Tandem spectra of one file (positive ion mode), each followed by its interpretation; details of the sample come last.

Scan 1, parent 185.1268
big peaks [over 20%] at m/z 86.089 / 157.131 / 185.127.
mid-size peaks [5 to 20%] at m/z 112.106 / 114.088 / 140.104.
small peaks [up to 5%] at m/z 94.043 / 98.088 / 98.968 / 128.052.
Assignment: Best ion formula, uncertain: C9H17N2O2+. This scan alone may not settle the call. Retention 117 s.

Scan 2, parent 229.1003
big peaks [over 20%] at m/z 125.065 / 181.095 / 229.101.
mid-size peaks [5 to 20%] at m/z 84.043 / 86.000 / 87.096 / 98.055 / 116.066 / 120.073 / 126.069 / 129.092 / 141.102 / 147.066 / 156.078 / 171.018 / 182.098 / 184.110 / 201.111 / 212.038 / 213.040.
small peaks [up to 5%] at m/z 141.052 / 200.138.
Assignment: [M+H]+ of C10H16N2O2S; a weak lead is cyclo(methionylpropyl), CSCCC1NC(=O)C2CCCN2C1=O or something close to it. This scan alone may not settle the call. Retention 118 s.
Fragment ions: 229.101 = C10H17N2O2S+ (precursor); 181.095 = C9H13N2O2+ (CH4S lost); 141.102 = C7H13N2O+ (C3H4OS lost); 129.092 = C7H13O2+
Ranked candidates for C10H16N2O2S [M+H]+: cyclo(methionylpropyl), CSCCC1NC(=O)C2CCCN2C1=O 0.55; other 0.45

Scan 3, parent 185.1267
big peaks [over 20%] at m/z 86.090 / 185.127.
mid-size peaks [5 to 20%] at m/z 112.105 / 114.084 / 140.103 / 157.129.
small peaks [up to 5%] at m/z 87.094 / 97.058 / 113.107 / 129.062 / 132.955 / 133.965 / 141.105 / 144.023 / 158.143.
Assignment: Best ion formula, uncertain: C9H17N2O2+. This scan alone may not settle the call. Retention 119 s.

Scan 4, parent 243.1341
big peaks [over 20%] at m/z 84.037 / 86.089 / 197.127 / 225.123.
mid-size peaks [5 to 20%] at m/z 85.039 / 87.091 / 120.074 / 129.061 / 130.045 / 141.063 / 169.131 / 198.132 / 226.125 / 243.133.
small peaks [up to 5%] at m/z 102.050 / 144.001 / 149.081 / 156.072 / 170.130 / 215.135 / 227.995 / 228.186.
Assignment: Ion C11H19N2O4+, likely [M+H]+ of C11H18N2O4; structure open. Much of the strong signal is not assigned to this ion. Retention 120 s.

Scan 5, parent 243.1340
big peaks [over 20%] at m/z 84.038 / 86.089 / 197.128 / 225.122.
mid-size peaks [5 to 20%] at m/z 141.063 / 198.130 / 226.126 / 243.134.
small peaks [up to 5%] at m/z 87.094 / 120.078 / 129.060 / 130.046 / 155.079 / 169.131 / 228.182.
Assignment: Ion C11H19N2O4+, likely [M+H]+ of C11H18N2O4; structure open. Retention 121 s.
Fragment ions: 243.134 = C11H19N2O4+ (precursor); 225.122 = C11H17N2O3+ (H2O lost); 197.128 = C10H17N2O2+ (CH2O2 lost)

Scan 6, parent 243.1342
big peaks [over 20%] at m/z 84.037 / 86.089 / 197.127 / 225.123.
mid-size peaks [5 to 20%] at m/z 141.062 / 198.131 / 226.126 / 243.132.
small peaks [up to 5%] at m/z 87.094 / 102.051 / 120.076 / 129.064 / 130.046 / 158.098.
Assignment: Ion C11H19N2O4+, likely [M+H]+ of C11H18N2O4; structure open. Retention 122 s.
Fragment ions: 243.132 = C11H19N2O4+ (precursor); 225.123 = C11H17N2O3+ (H2O lost); 197.127 = C10H17N2O2+ (CH2O2 lost)
Ranked candidates for C11H18N2O4 [M+H]+: PyroglutamylIsoleucine, CCC(C)C(NC(=O)C1CCC(=O)N1)C(=O)O 0.11; other 0.89

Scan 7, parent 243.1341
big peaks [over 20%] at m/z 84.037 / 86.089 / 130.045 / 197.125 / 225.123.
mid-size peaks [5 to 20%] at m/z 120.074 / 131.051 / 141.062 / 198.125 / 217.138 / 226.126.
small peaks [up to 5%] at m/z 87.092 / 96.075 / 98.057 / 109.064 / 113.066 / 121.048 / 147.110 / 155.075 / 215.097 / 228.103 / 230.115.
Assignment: Ion C11H19N2O4+, likely [M+H]+ of C11H18N2O4; structure open. Retention 123 s.

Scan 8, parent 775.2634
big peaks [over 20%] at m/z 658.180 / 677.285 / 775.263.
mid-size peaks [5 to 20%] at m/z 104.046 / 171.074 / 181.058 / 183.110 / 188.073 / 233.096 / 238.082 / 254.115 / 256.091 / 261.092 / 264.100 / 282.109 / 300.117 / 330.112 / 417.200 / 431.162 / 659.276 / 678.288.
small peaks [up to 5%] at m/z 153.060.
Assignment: Neutral losses: H3PO4 to 677.285. No formula scored well. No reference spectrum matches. Retention 125 s.

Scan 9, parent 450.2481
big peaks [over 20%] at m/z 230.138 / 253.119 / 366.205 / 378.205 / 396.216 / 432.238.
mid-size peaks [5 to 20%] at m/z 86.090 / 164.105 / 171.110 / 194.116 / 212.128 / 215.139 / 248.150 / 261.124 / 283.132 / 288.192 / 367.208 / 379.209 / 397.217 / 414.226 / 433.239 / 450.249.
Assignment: Neutral losses: H2O to 432.238, 2 H2O to 414.226, 3 H2O to 396.216, C6H10O5 to 288.192. No formula scored well. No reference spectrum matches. Retention 130 s.

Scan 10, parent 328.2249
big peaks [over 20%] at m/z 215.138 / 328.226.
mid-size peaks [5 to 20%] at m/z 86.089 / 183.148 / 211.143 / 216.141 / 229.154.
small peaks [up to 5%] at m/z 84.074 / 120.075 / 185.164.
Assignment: [M+H]+ of C16H29N3O4; a weak lead is Ile-Pro-Val, CCC(C)C(N)C(=O)N1CCCC1C(=O)NC(C(=O)O)C(C)C or something close to it. Retention 139 s.
Fragment ions: 328.226 = C16H30N3O4+ (precursor); 229.154 = C11H21N2O3+ (C5H9NO lost); 215.138 = C10H19N2O3+; 211.143 = C11H19N2O2+; 183.148 = C10H19N2O+
Ranked candidates for C16H29N3O4 [M+H]+: Ile-Pro-Val, CCC(C)C(N)C(=O)N1CCCC1C(=O)NC(C(=O)O)C(C)C 0.27; Leu-Pro-Val, CC(C)CC(N)C(=O)N1CCCC1C(=O)NC(C(=O)O)C(C)C 0.13; other 0.60

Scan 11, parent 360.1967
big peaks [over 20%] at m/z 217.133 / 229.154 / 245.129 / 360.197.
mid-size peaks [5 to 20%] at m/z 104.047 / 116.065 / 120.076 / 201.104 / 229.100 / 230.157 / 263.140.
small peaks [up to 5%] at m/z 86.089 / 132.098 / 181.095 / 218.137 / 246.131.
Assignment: Ion C16H30N3O4S+, likely [M+H]+ of C16H29N3O4S; structure open. Retention 143 s.
Fragment ions: 360.197 = C16H30N3O4S+ (precursor); 245.129 = C14H17N2O2+; 229.154 = C11H21N2O3+; 229.100 = C10H17N2O2S+; 217.133 = C13H17N2O+; 201.104 = C9H17N2OS+; 120.076 = C3H10N3O2+
Ranked candidates for C16H29N3O4S [M+H]+: Met-Pro-Ile, CCC(C)C(NC(=O)C1CCCN1C(=O)C(N)CCSC)C(=O)O 0.26; Met-Pro-Leu, CSCCC(N)C(=O)N1CCCC1C(=O)NC(CC(C)C)C(=O)O 0.21; other 0.53

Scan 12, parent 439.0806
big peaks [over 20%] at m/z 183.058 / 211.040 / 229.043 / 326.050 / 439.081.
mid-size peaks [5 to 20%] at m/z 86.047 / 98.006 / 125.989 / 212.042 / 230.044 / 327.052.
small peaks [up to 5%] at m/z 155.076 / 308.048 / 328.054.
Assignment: Candidate ion formulas, none certain: C18H19N2O9S+, score 0.28. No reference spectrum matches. Retention 152 s.

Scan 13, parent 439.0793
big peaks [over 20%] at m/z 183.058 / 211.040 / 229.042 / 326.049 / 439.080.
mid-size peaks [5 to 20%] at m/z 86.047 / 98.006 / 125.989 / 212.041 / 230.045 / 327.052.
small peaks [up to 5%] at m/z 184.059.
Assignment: Candidate ion formulas, none certain: C18H19N2O9S+, score 0.15. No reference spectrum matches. Retention 154 s.

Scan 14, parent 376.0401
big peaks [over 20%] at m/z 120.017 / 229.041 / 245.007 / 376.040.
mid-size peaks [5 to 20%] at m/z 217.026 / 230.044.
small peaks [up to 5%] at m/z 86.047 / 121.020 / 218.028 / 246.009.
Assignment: Candidate ion formulas, none certain: C16H11FN3O5S+, score 0.43. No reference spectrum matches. Retention 154 s.

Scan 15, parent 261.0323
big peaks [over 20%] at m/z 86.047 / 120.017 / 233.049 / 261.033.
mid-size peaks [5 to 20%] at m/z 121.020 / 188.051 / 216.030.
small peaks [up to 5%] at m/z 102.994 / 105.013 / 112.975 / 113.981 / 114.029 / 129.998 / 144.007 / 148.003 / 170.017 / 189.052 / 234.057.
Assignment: Candidate ion formulas, none certain: C10H8F3N2OS+, score 0.68. The first would be C10H7F3N2OS as [M+H]+. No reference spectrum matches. Retention 171 s.

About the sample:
Organism listed for the study: Homo sapiens
Acquired on: maXis
Medium: tryptic soy broth
Extract: SPE, 100% methanol elution
Setting: aerobic
Material: culture supernatant
Method: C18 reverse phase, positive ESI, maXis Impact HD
Strain: Lactobacillus gasseri SV-16A-US
Project: HMP cultures full set
MassIVE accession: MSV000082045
